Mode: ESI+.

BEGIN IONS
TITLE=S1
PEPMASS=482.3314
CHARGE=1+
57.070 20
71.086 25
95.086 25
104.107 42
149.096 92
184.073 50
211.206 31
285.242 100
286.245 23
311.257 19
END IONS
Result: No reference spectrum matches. Candidate ion formulas, none certain: C27H48NO4S+ (91% of fragment height). Fragments with one fitting formula: 104.107 C5H14NO+, 95.086 C7H11+, 71.086 C5H11+, 57.070 C4H9+. Commonly read as 104.107 (choline), though other structures fit. Retention 5.2 min.

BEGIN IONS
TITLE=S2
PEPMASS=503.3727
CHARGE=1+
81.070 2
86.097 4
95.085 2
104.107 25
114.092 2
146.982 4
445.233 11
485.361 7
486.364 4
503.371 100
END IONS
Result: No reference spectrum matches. No formula scored well. Neutral losses: H2O to 485.361. Fragments with one fitting formula: 104.107 C5H14NO+, 95.085 C7H11+, 86.097 C5H12N+, 81.070 C6H9+. Commonly read as 104.107 (choline), 86.097 (leucine or isoleucine immonium), though other structures fit. Retention 5.1 min.

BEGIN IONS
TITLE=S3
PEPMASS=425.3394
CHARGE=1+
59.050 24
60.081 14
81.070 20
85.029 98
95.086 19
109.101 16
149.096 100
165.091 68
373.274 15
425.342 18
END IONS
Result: Tentatively alpha-Tocotrienol, CC(C)=CCCC(C)=CCCC(C)=CCCC1(C)CCc2c(C)c(O)c(C)c(C)c2O1 or a related isomer (C29H44O2, [M+H]+). Retention 5.3 min.
Candidates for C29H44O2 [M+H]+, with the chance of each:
42% alpha-Tocotrienol, CC(C)=CCCC(C)=CCCC(C)=CCCC1(C)CCc2c(C)c(O)c(C)c(C)c2O1
6% C=C(CCC=C(C)CCC=C(C)CCC=C(C)C)CCc1c(C)c(O)c(C)c(C)c1O
4% C=CC(=C(C)CCC=C(C)CCCC(C)C)C1(C)CCc2c(C)c(O)c(C)c(C)c2O1
48% not listed

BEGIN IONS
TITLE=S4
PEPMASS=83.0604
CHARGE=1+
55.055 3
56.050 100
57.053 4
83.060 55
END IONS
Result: Ion C4H7N2+, likely [M+H]+ of C4H6N2; structure open. Retention 5.5 min.
Candidates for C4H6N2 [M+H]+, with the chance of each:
29% Fomepizole, Cc1cn[nH]c1
8% 4-methylimidazole, Cc1cnc[nH]1
8% 1-Methylimidazole, Cn1ccnc1
4% 2-Methylimidazole, Cc1ncc[nH]1
51% not listed

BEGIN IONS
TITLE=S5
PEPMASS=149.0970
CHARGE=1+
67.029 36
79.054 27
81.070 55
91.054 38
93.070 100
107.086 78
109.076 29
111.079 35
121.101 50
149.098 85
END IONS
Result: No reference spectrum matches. No formula scored well. Neutral losses: CO to 121.101, C2H2O to 107.086. Fragments with one fitting formula: 121.101 C9H13+, 107.086 C8H11+, 93.070 C7H9+, 91.054 C7H7+, 81.070 C6H9+, 79.054 C6H7+. Commonly read as 91.054 (benzyl or tropylium), though other structures fit. Retention 5.4 min.

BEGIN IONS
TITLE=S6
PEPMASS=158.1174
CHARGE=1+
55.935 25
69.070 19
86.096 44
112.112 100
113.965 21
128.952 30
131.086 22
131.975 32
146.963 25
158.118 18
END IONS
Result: Ion C8H16NO2+, likely [M+H]+ of C8H15NO2; structure open. Retention 5.0 min.

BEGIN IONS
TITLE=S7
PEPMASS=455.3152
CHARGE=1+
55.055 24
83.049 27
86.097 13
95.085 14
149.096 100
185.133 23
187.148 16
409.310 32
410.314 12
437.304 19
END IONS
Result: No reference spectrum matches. No formula scored well. Neutral losses: H2O to 437.304, CH2O2 to 409.310. Fragments with one fitting formula: 95.085 C7H11+, 86.097 C5H12N+, 55.055 C4H7+. Retention 5.3 min.

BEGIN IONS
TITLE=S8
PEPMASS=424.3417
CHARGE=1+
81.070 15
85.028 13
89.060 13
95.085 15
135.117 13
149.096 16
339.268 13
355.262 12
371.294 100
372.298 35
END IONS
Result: Likely Methyl Deoxycholate, COC(=O)CCC(C)C1CCC2C3CCC4CC(O)CCC4(C)C3CC(O)C12C or a close isomer (C25H42O4, [M+NH4]+). Retention 5.4 min.
Candidates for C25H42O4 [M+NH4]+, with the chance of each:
24% Methyl Deoxycholate, COC(=O)CCC(C)C1CCC2C3CCC4CC(O)CCC4(C)C3CC(O)C12C
6% COC(=O)CCC(C)C1CCC2C3C(O)CC4CC(O)CCC4(C)C3CCC12C
5% COC(=O)CCC(C)C1CCC2C3CC(O)C4CC(O)CCC4(C)C3CCC12C
65% not listed

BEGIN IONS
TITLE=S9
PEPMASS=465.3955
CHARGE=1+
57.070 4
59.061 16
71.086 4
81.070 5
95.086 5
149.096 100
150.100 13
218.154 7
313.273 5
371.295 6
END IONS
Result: Ion formula probably C29H53O4+. Possibly formed in the source. Retention 5.4 min.

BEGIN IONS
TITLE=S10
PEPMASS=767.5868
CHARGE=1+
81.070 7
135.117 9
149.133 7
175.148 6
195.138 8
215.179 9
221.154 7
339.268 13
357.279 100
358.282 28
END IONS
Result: Ion formula probably C48H79O7+. This ion alone may not settle the call. Retention 5.0 min.

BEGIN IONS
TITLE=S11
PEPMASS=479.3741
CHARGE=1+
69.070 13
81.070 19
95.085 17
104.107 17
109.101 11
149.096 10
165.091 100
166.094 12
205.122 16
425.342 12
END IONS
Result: Tentatively Cc1c(C)c2c(c(C)c1O)CCC(C)(CCCC(C)CCCC(C)(O)CCC(O)C(C)(C)O)O2 or a related isomer (C29H50O5, [M+H]+). Retention 5.3 min.
Candidates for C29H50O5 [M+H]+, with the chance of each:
11% Cc1c(C)c2c(c(C)c1O)CCC(C)(CCCC(C)CCCC(C)(O)CCC(O)C(C)(C)O)O2
6% CCC(O)C(O)CCC(C)(O)CCCC(C)CCCC1(C)CCc2c(C)c(O)c(C)c(C)c2O1
4% Cc1c(C)c2c(c(C)c1O)CCC(C)(CCCC(CO)CCCC(CO)CCCC(C)CO)O2
79% not listed

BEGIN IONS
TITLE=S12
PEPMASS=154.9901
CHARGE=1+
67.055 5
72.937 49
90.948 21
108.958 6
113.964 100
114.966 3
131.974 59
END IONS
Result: Likely inorganic or metal-containing ion. Retention 5.3 min.

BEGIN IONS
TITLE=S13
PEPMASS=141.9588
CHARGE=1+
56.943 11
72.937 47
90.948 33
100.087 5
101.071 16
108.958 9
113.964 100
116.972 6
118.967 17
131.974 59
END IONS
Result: Likely inorganic or metal-containing ion. Retention 5.4 min.

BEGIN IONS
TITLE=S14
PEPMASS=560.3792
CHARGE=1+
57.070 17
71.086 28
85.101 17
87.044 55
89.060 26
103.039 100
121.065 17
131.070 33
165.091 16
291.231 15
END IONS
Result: Tentatively CCCCCCCCCc1ccc(OCCOCCOCCOCCOCCOCCOCC(=O)O)cc1 or a related isomer (C29H50O9, [M+NH4]+). Retention 5.4 min.
Candidates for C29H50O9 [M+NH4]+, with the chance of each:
36% CCCCCCCCCc1ccc(OCCOCCOCCOCCOCCOCCOCC(=O)O)cc1
8% CCC(C)CCC(CC)c1ccc(OCCOCCOCCOCCOCCOCCOCC(=O)O)cc1
56% not listed

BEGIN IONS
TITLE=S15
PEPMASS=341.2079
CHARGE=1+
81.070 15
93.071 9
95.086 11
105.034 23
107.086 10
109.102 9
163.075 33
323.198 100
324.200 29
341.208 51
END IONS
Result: Ion C20H30NaO3+, likely [M+Na]+ of C20H30O3; structure open. Retention 5.3 min.

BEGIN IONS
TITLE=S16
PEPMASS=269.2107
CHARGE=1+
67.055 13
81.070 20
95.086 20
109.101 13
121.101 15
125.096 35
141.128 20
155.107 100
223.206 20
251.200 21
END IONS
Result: A weak lead: FA 16:2;O, C16H28O3, [M+H]+. Retention 5.2 min.

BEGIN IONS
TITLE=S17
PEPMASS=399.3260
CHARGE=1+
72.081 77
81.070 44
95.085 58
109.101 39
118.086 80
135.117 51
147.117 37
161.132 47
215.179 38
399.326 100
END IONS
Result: Composition C27H43O2+; not identified further. Retention 5.4 min.
Candidates, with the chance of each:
11% 3-hydroxy-5-cholestenoic acid, CC(CCCC(C)C1CCC2C3CC=C4CC(O)CCC4(C)C3CCC12C)C(=O)O as [M+H-H2O]+
8% 3beta,7beta-Dihydroxy-5beta-cholestan-26-oic acid, CC(CCCC(C)C1CCC2C3C(O)CC4CC(O)CCC4(C)C3CCC12C)C(=O)O as [M+H-2H2O]+
3% CC(CCC(O)C(C)C(=O)O)C1CCC2C3CCC4CC(O)CCC4(C)C3CCC12C as [M+H-2H2O]+
78% not listed

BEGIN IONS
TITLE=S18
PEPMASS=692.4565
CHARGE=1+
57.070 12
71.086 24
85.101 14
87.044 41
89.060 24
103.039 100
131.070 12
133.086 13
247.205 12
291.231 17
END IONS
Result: Tentatively CCCCCCCCCc1ccc(OCCOCCOCCOCCOCCOCCOCCOCCOCCOCC(=O)O)cc1 or a related isomer (C35H62O12, [M+NH4]+). Retention 5.4 min.
Candidates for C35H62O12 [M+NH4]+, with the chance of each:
42% CCCCCCCCCc1ccc(OCCOCCOCCOCCOCCOCCOCCOCCOCCOCC(=O)O)cc1
6% CCC(C)CCC(CC)c1ccc(OCCOCCOCCOCCOCCOCCOCCOCCOCCOCC(=O)O)cc1
52% not listed

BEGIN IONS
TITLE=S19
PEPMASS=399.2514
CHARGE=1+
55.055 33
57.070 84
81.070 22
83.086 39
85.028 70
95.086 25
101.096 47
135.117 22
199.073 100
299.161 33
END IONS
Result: [M+H]+ of C18H39O7P, probably Tri(butoxyethyl)phosphate, CCCCOCCOP(=O)(OCCOCCCC)OCCOCCCC. Retention 5.3 min.
Candidates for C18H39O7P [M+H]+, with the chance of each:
85% Tri(butoxyethyl)phosphate, CCCCOCCOP(=O)(OCCOCCCC)OCCOCCCC
15% not listed

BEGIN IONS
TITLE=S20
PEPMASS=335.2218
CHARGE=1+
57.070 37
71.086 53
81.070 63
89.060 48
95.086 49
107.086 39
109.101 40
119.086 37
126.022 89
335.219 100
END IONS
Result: Ion formula probably C20H31O4+. This ion alone may not settle the call. Retention 5.1 min.

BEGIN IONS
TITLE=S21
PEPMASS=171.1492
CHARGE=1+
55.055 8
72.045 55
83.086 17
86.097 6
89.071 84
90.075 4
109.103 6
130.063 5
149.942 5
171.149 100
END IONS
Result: Ion C9H19N2O+, likely [M+H]+ of C9H18N2O; structure open. Retention 5.2 min.
Candidates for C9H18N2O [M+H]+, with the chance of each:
27% 3-Cyclohexyl-1,1-dimethylurea, CN(C)C(=O)NC1CCCCC1
73% not listed

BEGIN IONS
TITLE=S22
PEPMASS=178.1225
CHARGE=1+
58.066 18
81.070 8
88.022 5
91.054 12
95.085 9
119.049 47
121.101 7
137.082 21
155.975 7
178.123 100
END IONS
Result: Ion C11H16NO+, likely [M]+ of C11H16NO; structure open. Retention 5.4 min.
Candidates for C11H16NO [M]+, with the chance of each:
34% (2-formylphenyl)methyl-trimethylazanium, C[N+](C)(C)Cc1ccccc1C=O
18% trimethyl(phenacyl)azanium, C[N+](C)(C)CC(=O)c1ccccc1
16% (3-formylphenyl)methyl-trimethylazanium, C[N+](C)(C)Cc1cccc(C=O)c1
5% (4-formylphenyl)methyl-trimethylazanium, C[N+](C)(C)Cc1ccc(C=O)cc1
27% not listed

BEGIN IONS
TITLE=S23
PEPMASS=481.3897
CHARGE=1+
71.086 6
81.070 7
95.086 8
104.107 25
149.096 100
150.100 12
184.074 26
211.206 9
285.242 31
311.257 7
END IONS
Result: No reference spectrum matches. No formula scored well. Fragments with one fitting formula: 104.107 C5H14NO+, 95.086 C7H11+, 81.070 C6H9+, 71.086 C5H11+. Commonly read as 104.107 (choline), though other structures fit. Retention 5.1 min.

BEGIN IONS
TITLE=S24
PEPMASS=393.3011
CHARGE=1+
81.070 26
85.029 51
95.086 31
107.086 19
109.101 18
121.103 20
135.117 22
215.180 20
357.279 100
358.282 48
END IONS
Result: Ion C24H41O4+, likely [M+H]+ of C24H40O4; structure open. Likely class: Steroids and steroid derivatives. Retention 5.0 min.
Candidates, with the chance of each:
7% Hyodeoxycholic acid, CC(CCC(=O)O)C1CCC2C3CC(O)C4CC(O)CCC4(C)C3CCC12C as [M+H]+
6% 1beta,3alpha-Dihydroxy-5beta-cholan-24-oic Acid, CC(CCC(=O)O)C1CCC2C3CCC4CC(O)CC(O)C4(C)C3CCC12C as [M+H]+
6% Deoxycholic acid, CC(CCC(=O)O)C1CCC2C3CCC4CC(O)CCC4(C)C3CC(O)C12C as [M+H]+
6% CC(CCC(=O)O)C1CCC(C)C2C(O)CC3CC(O)CCC3(C)C2CC(O)C1 as [M+H-H2O]+
5% CC(CCC(=O)O)C1CCC2C3CCC4CC(O)CCC4(C)C3C(O)CC12C as [M+H]+
70% not listed

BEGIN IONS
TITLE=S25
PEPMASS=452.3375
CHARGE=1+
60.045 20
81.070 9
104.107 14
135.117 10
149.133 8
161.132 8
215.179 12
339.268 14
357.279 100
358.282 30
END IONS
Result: Tentatively CC(=O)OC1CCC2(C)C(CCC3C2CC(O)C2(C)C(C(C)CCC(=O)O)CCC32)C1 or a related isomer (C26H42O5, [M+NH4]+). Likely class: Steroids and steroid derivatives. Retention 5.0 min.
Candidates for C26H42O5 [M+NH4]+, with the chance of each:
11% CC(=O)OC1CC2CC(O)CCC2(C)C2CCC3(C)C(C(C)CCC(=O)O)CCC3C12
10% CC(=O)OC1CCC2(C)C(CCC3C2CC(O)C2(C)C(C(C)CCC(=O)O)CCC32)C1
9% CC(=O)OC1CCC2(C)C(C1)CC(O)C1C2CCC2(C)C(C(C)CCC(=O)O)CCC12
5% CC(=O)OC1CC2C(CCC3CC(O)CCC32C)C2CCC(C(C)CCC(=O)O)C12C
65% not listed

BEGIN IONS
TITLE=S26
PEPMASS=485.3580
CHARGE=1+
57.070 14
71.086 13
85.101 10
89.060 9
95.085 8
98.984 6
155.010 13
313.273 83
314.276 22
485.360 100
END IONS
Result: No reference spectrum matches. No formula scored well. Fragments with one fitting formula: 95.085 C7H11+, 89.060 C4H9O2+, 85.101 C6H13+, 71.086 C5H11+, 57.070 C4H9+. Retention 5.5 min.

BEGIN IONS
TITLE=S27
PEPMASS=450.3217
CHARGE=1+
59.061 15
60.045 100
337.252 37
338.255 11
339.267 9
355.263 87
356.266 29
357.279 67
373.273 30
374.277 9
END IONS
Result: Ion formula probably C26H44NO5+. Retention 5.1 min.

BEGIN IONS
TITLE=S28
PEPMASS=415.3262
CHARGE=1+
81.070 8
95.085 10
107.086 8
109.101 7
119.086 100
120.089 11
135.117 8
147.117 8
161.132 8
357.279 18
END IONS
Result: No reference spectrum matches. No formula scored well. Fragments with one fitting formula: 161.132 C12H17+, 147.117 C11H15+, 135.117 C10H15+, 119.086 C9H11+, 109.101 C8H13+, 107.086 C8H11+, 95.085 C7H11+, 81.070 C6H9+. Retention 5.0 min.

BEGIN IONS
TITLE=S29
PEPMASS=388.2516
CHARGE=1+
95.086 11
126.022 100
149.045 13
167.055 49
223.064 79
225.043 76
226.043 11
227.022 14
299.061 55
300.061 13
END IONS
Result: Likely the lipid FA 18:2 amide of taurine (C20H37NO4S, [M+H]+). Some main peaks are unassigned, so the spectrum may be mixed. Retention 5.4 min.

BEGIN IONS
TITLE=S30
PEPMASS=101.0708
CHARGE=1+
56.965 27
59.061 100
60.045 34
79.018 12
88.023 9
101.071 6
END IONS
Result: Ion formula probably C4H9N2O+. Retention 5.1 min.

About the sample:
Organism: Mus musculus
Mass spectrometer: Q-Exactive
Preparation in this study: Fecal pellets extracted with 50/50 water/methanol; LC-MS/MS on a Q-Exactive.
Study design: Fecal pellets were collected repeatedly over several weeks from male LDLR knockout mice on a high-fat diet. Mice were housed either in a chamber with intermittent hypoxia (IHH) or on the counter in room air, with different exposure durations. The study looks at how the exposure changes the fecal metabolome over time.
Medium: high-fat diet
Dose: 8 weeks
Treatment: room air control
Extract: 50/50 water/methanol
Setting: On counter
Latitude and longitude as deposited: 32.84 N, 117.26 W
Material: feces
Time: collection 12
Genotype: LDLR knockout
Cage: 4
Dataset: Mouse Fecal Metabolites
Accession: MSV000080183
